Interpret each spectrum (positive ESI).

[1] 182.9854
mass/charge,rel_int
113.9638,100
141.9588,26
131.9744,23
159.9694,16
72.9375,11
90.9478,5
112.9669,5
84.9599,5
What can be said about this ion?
Likely inorganic or metal-containing ion. RT 1.3 min.

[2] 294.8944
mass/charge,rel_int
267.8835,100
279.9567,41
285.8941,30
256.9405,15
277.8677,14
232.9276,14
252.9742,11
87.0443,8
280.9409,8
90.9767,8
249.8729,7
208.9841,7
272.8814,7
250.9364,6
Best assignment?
Likely inorganic or metal-containing ion. RT 1.3 min.

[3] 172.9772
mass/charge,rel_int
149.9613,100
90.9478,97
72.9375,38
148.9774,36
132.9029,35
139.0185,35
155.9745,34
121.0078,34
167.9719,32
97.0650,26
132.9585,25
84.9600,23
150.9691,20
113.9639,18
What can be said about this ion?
Likely inorganic or metal-containing ion. RT 1.3 min.

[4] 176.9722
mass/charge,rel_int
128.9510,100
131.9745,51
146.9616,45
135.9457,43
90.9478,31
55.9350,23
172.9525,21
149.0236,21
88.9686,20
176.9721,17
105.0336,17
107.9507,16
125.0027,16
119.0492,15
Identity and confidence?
Likely inorganic or metal-containing ion. RT 1.3 min.

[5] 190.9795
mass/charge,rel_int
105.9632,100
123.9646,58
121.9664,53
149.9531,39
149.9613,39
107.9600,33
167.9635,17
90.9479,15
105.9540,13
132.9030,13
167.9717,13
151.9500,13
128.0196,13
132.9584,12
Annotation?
Likely inorganic or metal-containing ion. RT 1.3 min.

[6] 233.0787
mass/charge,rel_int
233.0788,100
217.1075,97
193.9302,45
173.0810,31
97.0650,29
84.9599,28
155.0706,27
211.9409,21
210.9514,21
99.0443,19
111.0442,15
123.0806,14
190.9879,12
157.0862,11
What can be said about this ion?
Composition C11H14NaO4+; not identified further. Another ion of the same compound would help confirm this. RT 1.3 min.

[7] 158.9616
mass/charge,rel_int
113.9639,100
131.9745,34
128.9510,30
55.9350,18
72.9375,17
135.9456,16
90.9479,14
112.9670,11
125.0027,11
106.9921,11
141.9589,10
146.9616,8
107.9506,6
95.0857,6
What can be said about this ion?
Likely inorganic or metal-containing ion. RT 1.3 min.

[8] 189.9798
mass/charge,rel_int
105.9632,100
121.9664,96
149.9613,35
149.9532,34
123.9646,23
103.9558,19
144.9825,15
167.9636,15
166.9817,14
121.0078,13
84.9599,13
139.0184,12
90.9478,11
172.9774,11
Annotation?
Likely inorganic or metal-containing ion. RT 1.3 min.

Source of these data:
Acquired on: Q Exactive
Method: C18 positive mode DDA Q Exactive
Run type: blank
Title: Maternal Infant Mouse Antibiotics
